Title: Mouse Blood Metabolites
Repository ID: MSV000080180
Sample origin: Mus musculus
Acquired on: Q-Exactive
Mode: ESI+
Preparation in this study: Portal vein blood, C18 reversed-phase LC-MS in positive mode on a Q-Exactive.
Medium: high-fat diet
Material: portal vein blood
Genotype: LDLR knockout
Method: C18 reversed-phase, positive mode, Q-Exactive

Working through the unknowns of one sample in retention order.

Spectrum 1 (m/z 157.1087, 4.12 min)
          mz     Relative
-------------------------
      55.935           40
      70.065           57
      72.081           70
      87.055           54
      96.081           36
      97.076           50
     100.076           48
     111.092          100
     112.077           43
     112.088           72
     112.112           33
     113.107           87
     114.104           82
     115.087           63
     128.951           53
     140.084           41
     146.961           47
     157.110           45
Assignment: Ion formula probably C6H13N4O+.

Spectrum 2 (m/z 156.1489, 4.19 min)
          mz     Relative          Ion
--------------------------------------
      70.065           34     C4H8N+
      72.081           59    C4H10N+
      87.055           22
      96.081           31    C6H10N+
      97.076           31    C5H9N2+
      98.096           27    C6H12N+
     100.112           37    C6H14N+
     110.071           75
     111.092          100   C6H11N2+
     112.077           23
     112.088           56
     113.071           19
     113.107           74   C6H13N2+
     114.103           75   C5H12N3+
     115.087           25
     139.087           21
     139.125           21
     140.084           36
Assignment: Ion formula probably C8H18N3+.

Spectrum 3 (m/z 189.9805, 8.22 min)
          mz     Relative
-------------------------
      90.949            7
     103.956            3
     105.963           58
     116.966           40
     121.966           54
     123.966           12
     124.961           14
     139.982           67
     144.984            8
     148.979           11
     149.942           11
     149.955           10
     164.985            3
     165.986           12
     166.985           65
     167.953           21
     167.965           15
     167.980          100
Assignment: Likely inorganic or metal-containing ion.

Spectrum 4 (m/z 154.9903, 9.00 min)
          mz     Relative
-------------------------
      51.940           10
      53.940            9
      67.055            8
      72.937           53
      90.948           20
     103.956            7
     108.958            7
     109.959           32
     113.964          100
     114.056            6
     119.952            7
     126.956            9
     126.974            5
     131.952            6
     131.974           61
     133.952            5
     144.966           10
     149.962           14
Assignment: Likely inorganic or metal-containing ion.
